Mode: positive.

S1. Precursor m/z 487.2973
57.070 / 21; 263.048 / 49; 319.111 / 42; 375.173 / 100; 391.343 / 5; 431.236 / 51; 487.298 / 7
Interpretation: [M+H]+ of C29H43O4P; best candidate, uncertain: CC(C)(C)c1cc2c(c(C(C)(C)C)c1)OP(=O)(O)Oc1c(cc(C(C)(C)C)cc1C(C)(C)C)C2. Likely class: Organic phosphoric acids and derivatives. (p = 0.54). Elutes at 0.9 min. CE 35.
Possible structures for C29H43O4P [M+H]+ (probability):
- CC(C)(C)c1cc2c(c(C(C)(C)C)c1)OP(=O)(O)Oc1c(cc(C(C)(C)C)cc1C(C)(C)C)C2: 54%
- CC(C)(C)c1ccc2c(C(C)(C)C)c1Cc1c(C(C)(C)C)ccc(c1C(C)(C)C)OP(=O)(O)O2: 4%
- COP1(=O)Oc2c(cc(C(C)(C)C)cc2C(C)(C)C)-c2cc(C(C)(C)C)cc(C(C)(C)C)c2O1: 4%
- CC(C)(C)c1cc2c(c(C(C)(C)C)c1)Cc1c(cc(C(C)(C)C)cc1C(C)(C)C)OP(=O)(O)O2: 4%
- not listed: 34%
Peak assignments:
- 487.298 C29H44O4P+ (precursor)
- 431.236 C25H36O4P+ loss of C4H8
- 375.173 C21H28O4P+
- 319.111 C17H20O4P+
- 263.048 C13H12O4P+
- 57.070 C4H9+

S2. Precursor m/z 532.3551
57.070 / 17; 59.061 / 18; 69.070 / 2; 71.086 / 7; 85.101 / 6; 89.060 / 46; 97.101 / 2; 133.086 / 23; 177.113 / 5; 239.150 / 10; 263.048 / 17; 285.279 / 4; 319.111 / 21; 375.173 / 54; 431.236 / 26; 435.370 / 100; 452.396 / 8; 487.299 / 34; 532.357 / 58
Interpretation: Losses from the precursor: C2H7N to 487.299. Elutes at 0.9 min. CE 35.

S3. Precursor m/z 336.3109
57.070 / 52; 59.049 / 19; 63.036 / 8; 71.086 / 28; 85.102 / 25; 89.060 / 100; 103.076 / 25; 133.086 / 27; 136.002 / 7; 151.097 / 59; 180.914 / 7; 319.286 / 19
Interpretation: Likely Triethylene Glycol Monododecyl Ether, CCCCCCCCCCCCOCCOCCOCCO or a close isomer (C18H38O4, [M+NH4]+). Likely class: Organooxygen compounds. (p = 0.77). Elutes at 0.9 min. CE 35.
Possible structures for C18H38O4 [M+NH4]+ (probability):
- Triethylene Glycol Monododecyl Ether, CCCCCCCCCCCCOCCOCCOCCO: 77%
- 2-[2-[2-(10-methylundecoxy)ethoxy]ethoxy]ethanol, CC(C)CCCCCCCCCOCCOCCOCCO: 3%
- not listed: 20%
Peak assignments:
- 319.286 C18H39O4+ loss of NH3
- 151.097 C6H15O4+
- 103.076 C5H11O2+
- 85.102 C6H13+
- 71.086 C5H11+
- 59.049 C3H7O+
- 57.070 C4H9+

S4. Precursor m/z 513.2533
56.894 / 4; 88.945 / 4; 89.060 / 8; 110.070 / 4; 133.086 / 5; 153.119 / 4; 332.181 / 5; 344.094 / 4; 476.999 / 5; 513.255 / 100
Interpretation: Ion formula C28H43KO4P+; adduct and structure open. Another ion of the same compound would help confirm this. Elutes at 0.9 min. CE 35.

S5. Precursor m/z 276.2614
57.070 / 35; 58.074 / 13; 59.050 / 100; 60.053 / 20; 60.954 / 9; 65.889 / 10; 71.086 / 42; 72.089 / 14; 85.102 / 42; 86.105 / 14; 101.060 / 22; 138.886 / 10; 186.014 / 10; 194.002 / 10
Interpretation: Likely formula C16H34O3 ([M+H]+, ion C16H35O3+). The selected precursor is its M+1 isotope peak. (p = 0.91). Elutes at 0.9 min. CE 35.

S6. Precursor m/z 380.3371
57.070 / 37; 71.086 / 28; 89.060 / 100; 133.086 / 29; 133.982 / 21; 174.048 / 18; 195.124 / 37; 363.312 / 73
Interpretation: Likely 3,6,9,12-Tetraoxatetracosan-1-ol, CCCCCCCCCCCCOCCOCCOCCOCCO or a close isomer (C20H42O5, [M+NH4]+). Likely class: Organooxygen compounds. (p = 0.76). Elutes at 0.9 min. CE 35.
Possible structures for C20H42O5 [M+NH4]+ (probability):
- 3,6,9,12-Tetraoxatetracosan-1-ol, CCCCCCCCCCCCOCCOCCOCCOCCO: 76%
- 2-[2-[2-[2-(5-methylundecoxy)ethoxy]ethoxy]ethoxy]ethanol, CCCCCCC(C)CCCCOCCOCCOCCOCCO: 5%
- not listed: 19%
Peak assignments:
- 363.312 C20H43O5+ loss of NH3
- 195.124 C8H19O5+
- 71.086 C5H11+
- 57.070 C4H9+

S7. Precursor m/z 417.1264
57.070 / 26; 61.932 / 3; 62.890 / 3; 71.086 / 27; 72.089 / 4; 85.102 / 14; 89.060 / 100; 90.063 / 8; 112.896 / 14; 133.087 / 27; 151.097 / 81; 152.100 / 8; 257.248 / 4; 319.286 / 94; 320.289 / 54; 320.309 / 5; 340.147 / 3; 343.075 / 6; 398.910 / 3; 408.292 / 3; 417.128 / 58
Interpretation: No annotation. Elutes at 0.9 min. CE 35.

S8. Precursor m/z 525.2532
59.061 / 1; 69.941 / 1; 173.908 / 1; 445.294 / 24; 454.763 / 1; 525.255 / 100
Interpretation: Tentative composition C29H43KO4P+. Another ion of the same compound would help confirm this. Elutes at 0.9 min. CE 35.

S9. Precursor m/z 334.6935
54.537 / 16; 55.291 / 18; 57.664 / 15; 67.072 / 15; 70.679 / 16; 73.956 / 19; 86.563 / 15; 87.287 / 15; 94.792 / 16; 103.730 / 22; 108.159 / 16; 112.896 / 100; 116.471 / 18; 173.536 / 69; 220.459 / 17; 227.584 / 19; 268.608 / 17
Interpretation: Reads as inorganic or metal-containing ion. This scan alone may not settle the call. (p = 0.78). Elutes at 0.9 min. CE 35.

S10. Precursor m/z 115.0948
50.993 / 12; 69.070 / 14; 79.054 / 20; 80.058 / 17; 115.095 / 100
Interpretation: Ion formula C6H12NO+; adduct and structure open. The selected precursor is its M+1 isotope peak. (p = 0.98). Elutes at 0.9 min. CE 35.

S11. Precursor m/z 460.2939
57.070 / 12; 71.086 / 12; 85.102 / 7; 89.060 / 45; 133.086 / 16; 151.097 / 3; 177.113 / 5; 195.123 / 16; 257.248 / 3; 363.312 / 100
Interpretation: Likely CCCCCCCCCCCCOCCOCCOCCOCCOS(=O)(=O)O or a close isomer (C20H42O8S, [M+NH4]+). Likely class: Organic sulfuric acids and derivatives. (p = 0.75). Elutes at 0.9 min. CE 35.
Possible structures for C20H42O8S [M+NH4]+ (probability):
- CCCCCCCCCCCCOCCOCCOCCOCCOS(=O)(=O)O: 75%
- not listed: 25%
Peak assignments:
- 363.312 C20H43O5+ loss of H3NO3S
- 195.123 C8H19O5+
- 177.113 C8H17O4+
- 133.086 C6H13O3+
- 89.060 C4H9O2+
- 85.102 C6H13+
- 71.086 C5H11+
- 57.070 C4H9+

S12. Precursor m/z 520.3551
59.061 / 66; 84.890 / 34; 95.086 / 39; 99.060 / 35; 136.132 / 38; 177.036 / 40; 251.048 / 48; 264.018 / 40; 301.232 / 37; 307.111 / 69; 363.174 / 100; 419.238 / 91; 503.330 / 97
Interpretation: [M+NH4]+ of C30H47O4P; best candidate, uncertain: bis(2,4-ditert-butylphenyl) ethyl phosphate, CCOP(=O)(Oc1ccc(C(C)(C)C)cc1C(C)(C)C)Oc1ccc(C(C)(C)C)cc1C(C)(C)C. This scan alone may not settle the call. (p = 0.70). Elutes at 0.9 min. CE 35.
Possible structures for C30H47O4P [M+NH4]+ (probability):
- bis(2,4-ditert-butylphenyl) ethyl phosphate, CCOP(=O)(Oc1ccc(C(C)(C)C)cc1C(C)(C)C)Oc1ccc(C(C)(C)C)cc1C(C)(C)C: 70%
- not listed: 30%
Peak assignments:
- 503.330 C30H48O4P+ loss of NH3
- 419.238 C24H36O4P+
- 363.174 C20H28O4P+
- 307.111 C16H20O4P+
- 251.048 C12H12O4P+
- 95.086 C7H11+

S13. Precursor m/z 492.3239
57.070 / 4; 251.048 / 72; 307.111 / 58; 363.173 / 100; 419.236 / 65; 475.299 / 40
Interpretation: [M+NH4]+ of C28H43O4P; best candidate, uncertain: bis(2,4-ditert-butylphenyl) hydrogen phosphate, CC(C)(C)c1ccc(OP(=O)(O)Oc2ccc(C(C)(C)C)cc2C(C)(C)C)c(C(C)(C)C)c1. (p = 0.64). Elutes at 0.9 min. CE 35.
Possible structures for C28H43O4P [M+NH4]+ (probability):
- bis(2,4-ditert-butylphenyl) hydrogen phosphate, CC(C)(C)c1ccc(OP(=O)(O)Oc2ccc(C(C)(C)C)cc2C(C)(C)C)c(C(C)(C)C)c1: 64%
- bis(2,6-ditert-butylphenyl) hydrogen phosphate, CC(C)(C)c1cccc(C(C)(C)C)c1OP(=O)(O)Oc1c(C(C)(C)C)cccc1C(C)(C)C: 4%
- bis(3,5-ditert-butylphenyl) hydrogen phosphate, CC(C)(C)c1cc(OP(=O)(O)Oc2cc(C(C)(C)C)cc(C(C)(C)C)c2)cc(C(C)(C)C)c1: 3%
- not listed: 29%
Peak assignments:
- 475.299 C28H44O4P+ loss of NH3
- 419.236 C24H36O4P+ loss of C4H11N
- 363.173 C20H28O4P+
- 307.111 C16H20O4P+
- 251.048 C12H12O4P+
- 57.070 C4H9+

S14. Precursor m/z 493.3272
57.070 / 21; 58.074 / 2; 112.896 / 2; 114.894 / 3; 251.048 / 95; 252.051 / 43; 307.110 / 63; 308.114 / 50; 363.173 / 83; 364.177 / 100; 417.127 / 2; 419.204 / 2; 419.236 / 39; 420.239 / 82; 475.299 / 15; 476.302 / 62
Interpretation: Ion formula C28H47NO4P+; adduct and structure open. The selected precursor is its M+1 isotope peak. Elutes at 0.9 min. CE 35.

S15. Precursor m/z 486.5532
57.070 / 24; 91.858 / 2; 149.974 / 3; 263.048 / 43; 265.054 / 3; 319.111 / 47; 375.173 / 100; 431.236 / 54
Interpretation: Reads as inorganic or metal-containing ion. This scan alone may not settle the call. (p = 0.78) The spectrum may be mixed. Elutes at 0.9 min. CE 35.

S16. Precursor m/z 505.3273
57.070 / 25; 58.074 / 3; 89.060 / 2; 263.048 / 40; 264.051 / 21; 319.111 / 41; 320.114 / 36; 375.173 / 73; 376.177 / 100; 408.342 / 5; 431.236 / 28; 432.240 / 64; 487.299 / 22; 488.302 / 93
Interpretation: Tentative composition C29H47NO4P+. The selected precursor is its M+1 isotope peak. Elutes at 0.9 min. CE 35.

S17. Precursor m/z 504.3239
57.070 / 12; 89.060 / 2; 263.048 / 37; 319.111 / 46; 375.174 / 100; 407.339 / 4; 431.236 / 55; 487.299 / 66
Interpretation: [M+NH4]+ of C29H43O4P; best candidate, uncertain: CC(C)(C)c1cc2c(c(C(C)(C)C)c1)OP(=O)(O)Oc1c(cc(C(C)(C)C)cc1C(C)(C)C)C2. (p = 0.63). Elutes at 0.9 min. CE 35.
Possible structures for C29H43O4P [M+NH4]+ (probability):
- CC(C)(C)c1cc2c(c(C(C)(C)C)c1)OP(=O)(O)Oc1c(cc(C(C)(C)C)cc1C(C)(C)C)C2: 63%
- not listed: 37%
Peak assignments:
- 487.299 C29H44O4P+ loss of NH3
- 431.236 C25H36O4P+ loss of C4H11N
- 375.174 C21H28O4P+
- 319.111 C17H20O4P+
- 263.048 C13H12O4P+
- 57.070 C4H9+

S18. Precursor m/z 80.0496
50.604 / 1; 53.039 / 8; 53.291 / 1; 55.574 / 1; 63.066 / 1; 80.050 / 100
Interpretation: Ion formula C5H6N+; adduct and structure open. This scan alone may not settle the call. (p = 0.98). Elutes at 0.9 min. CE 35.
Peak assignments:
- 80.050 C5H6N+ (precursor)
- 53.039 C4H5+ loss of HCN

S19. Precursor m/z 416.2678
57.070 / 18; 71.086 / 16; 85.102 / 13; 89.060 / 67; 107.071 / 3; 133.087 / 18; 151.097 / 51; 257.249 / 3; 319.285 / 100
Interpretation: [M+NH4]+ of C18H38O7S; a weak lead is 2-[2-(2-dodecoxyethoxy)ethoxy]ethyl hydrogen sulfate, CCCCCCCCCCCCOCCOCCOCCOS(=O)(=O)O or something close to it. Likely class: Organic sulfuric acids and derivatives. (p = 0.68). Elutes at 0.9 min. CE 35.
Possible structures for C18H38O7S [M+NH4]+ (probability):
- 2-[2-(2-dodecoxyethoxy)ethoxy]ethyl hydrogen sulfate, CCCCCCCCCCCCOCCOCCOCCOS(=O)(=O)O: 68%
- not listed: 32%
Peak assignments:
- 319.285 C18H39O4+ loss of H3NO3S
- 151.097 C6H15O4+
- 133.087 C6H13O3+
- 89.060 C4H9O2+
- 85.102 C6H13+
- 71.086 C5H11+
- 57.070 C4H9+

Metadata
Organism: Vibrio cholerae
Instrument: Thermo Fusion Orbitrap
Sample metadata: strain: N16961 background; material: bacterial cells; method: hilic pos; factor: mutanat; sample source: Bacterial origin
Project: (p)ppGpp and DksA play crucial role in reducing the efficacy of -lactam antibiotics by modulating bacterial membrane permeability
